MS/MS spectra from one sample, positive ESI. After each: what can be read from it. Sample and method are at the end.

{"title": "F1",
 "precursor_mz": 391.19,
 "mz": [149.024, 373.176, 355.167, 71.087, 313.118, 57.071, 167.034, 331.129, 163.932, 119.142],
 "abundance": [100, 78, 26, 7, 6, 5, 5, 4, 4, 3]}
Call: By mass alone: 71.087 C5H11+, 57.071 C4H9+. RT 30.7 min.

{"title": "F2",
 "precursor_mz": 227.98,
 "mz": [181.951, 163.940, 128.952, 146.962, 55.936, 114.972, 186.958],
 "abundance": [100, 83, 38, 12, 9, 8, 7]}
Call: Likely inorganic or metal-containing ion. RT 30.9 min.

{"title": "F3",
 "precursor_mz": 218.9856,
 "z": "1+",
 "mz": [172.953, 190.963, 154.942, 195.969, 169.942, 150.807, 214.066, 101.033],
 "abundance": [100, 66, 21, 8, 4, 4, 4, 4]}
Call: Likely inorganic or metal-containing ion. RT 31.2 min.

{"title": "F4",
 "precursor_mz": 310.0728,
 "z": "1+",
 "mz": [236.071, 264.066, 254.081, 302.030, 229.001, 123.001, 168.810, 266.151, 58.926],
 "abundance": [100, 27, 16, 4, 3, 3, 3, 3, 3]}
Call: Unknown. RT 31.2 min.

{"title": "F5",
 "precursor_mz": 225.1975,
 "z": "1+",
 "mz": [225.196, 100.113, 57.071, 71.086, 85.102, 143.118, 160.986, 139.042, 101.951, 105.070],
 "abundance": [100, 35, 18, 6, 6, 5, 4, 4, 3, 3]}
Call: By mass alone: 100.113 C6H14N+, 85.102 C6H13+, 71.086 C5H11+, 57.071 C4H9+. RT 31.2 min.

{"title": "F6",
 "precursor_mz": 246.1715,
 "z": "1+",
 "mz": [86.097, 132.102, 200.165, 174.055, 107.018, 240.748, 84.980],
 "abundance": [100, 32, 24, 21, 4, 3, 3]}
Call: By mass alone: 86.097 C5H12N+. RT 31.4 min.

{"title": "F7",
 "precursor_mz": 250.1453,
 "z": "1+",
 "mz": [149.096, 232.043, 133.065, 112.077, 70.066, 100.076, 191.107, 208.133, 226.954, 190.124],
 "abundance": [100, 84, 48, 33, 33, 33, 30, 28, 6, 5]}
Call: By mass alone: 70.066 C4H8N+. RT 31.4 min.

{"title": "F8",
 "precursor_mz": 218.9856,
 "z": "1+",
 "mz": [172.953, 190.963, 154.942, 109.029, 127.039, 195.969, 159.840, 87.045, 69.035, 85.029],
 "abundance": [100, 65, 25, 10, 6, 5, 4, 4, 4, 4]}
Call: Likely inorganic or metal-containing ion. RT 31.5 min.

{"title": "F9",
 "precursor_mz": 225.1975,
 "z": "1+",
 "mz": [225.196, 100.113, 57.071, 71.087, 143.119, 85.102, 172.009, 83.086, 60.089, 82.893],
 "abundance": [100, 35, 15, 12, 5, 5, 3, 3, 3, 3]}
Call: By mass alone: 100.113 C6H14N+, 85.102 C6H13+, 83.086 C6H11+, 71.087 C5H11+, 57.071 C4H9+. RT 31.7 min.

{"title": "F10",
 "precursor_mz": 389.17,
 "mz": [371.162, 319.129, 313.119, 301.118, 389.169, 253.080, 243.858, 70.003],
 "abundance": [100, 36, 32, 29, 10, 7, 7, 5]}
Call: No confident match or formula. RT 31.7 min.

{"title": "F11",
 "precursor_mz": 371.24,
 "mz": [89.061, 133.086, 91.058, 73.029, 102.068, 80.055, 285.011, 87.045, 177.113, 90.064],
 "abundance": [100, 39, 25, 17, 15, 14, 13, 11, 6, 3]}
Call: By mass alone: 89.061 C4H9O2+, 87.045 C4H7O2+, 73.029 C3H5O2+. RT 31.8 min.

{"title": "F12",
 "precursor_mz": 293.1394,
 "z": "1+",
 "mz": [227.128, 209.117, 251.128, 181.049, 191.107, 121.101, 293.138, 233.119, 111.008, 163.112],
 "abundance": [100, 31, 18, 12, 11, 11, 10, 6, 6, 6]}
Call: Unassigned. RT 31.9 min.

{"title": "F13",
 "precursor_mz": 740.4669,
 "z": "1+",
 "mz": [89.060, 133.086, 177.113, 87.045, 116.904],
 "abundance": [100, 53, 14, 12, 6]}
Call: By mass alone: 89.060 C4H9O2+, 87.045 C4H7O2+. RT 31.9 min.

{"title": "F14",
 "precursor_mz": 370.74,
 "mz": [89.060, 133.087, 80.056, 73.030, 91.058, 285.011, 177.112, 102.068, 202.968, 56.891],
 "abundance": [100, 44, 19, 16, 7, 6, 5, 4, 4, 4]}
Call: By mass alone: 89.060 C4H9O2+, 73.030 C3H5O2+. RT 31.9 min.

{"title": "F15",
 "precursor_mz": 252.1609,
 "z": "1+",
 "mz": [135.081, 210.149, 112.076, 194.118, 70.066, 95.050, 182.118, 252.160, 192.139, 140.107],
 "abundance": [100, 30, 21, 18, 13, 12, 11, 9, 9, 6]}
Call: By mass alone: 70.066 C4H8N+. RT 32.2 min.

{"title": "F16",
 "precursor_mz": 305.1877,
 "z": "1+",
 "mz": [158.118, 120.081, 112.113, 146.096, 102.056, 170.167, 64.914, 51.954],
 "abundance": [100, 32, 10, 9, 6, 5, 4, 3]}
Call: By mass alone: 112.113 C7H14N+, 102.056 C4H8NO2+. RT 32.4 min.

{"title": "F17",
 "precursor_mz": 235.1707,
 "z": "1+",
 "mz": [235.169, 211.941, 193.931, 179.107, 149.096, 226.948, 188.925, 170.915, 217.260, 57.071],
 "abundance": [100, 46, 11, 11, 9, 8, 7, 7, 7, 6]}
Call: By mass alone: 57.071 C4H9+. RT 32.7 min.

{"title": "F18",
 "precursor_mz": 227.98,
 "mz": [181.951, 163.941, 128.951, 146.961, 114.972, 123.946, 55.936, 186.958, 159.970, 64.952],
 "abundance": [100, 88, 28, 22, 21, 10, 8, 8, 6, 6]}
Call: Likely inorganic or metal-containing ion. RT 32.8 min.

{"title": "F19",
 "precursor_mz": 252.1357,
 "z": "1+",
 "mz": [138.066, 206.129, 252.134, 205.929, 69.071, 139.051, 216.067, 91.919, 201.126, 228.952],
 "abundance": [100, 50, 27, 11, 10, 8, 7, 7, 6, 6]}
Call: By mass alone: 69.071 C5H9+. RT 32.8 min.

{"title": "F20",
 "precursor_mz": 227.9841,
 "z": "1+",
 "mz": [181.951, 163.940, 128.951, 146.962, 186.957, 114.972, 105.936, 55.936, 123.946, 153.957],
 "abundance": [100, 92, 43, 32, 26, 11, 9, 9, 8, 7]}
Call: Likely inorganic or metal-containing ion. RT 32.8 min.

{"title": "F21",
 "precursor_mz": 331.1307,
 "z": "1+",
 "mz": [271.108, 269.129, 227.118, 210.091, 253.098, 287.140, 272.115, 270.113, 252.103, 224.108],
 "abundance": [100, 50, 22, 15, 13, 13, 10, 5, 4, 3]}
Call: Unassigned. RT 32.9 min.

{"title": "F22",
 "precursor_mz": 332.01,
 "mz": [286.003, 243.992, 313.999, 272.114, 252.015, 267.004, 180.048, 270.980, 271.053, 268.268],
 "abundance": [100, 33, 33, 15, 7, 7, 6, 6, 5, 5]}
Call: Not annotated. RT 33.0 min.

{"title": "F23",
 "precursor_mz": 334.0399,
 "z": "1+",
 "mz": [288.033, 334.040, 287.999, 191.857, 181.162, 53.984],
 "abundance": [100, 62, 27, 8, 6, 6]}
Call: No confident match or formula. RT 33.0 min.

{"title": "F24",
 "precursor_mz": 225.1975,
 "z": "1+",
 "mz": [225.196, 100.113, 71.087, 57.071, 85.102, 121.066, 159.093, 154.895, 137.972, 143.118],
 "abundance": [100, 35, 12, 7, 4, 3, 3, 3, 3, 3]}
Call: By mass alone: 100.113 C6H14N+, 85.102 C6H13+, 71.087 C5H11+, 57.071 C4H9+. RT 33.0 min.

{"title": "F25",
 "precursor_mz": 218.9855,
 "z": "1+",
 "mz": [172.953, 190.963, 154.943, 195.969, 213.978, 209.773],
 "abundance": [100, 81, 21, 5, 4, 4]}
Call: Likely inorganic or metal-containing ion. RT 33.2 min.

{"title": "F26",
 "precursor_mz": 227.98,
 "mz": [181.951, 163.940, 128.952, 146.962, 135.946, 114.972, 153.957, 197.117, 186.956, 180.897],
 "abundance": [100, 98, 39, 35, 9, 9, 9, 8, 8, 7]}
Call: Likely inorganic or metal-containing ion. RT 33.2 min.

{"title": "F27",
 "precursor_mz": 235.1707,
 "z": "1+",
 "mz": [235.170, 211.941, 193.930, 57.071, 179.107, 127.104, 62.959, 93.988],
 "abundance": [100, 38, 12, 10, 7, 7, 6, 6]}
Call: By mass alone: 57.071 C4H9+. RT 33.2 min.

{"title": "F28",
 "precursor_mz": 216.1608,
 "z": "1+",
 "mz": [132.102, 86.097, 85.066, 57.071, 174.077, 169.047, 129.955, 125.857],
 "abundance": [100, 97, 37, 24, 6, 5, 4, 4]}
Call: By mass alone: 86.097 C5H12N+, 57.071 C4H9+. RT 33.2 min.

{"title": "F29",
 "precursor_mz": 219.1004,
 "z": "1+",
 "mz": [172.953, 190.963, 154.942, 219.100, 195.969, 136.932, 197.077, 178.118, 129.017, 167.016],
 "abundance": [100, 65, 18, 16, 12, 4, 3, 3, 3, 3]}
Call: Likely inorganic or metal-containing ion. RT 33.5 min.

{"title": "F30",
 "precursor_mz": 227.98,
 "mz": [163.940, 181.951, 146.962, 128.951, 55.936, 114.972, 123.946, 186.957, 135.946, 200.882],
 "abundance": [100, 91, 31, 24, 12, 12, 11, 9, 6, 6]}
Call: Likely inorganic or metal-containing ion. RT 33.8 min.

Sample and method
Organism or sample type: Streptomyces coelicolor
Acquired on: Diones UltiMate 3000
Study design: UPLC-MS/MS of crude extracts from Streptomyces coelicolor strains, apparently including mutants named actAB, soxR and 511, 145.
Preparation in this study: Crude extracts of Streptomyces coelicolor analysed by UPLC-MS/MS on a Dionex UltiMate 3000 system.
Title: Streptomyces data August 2019
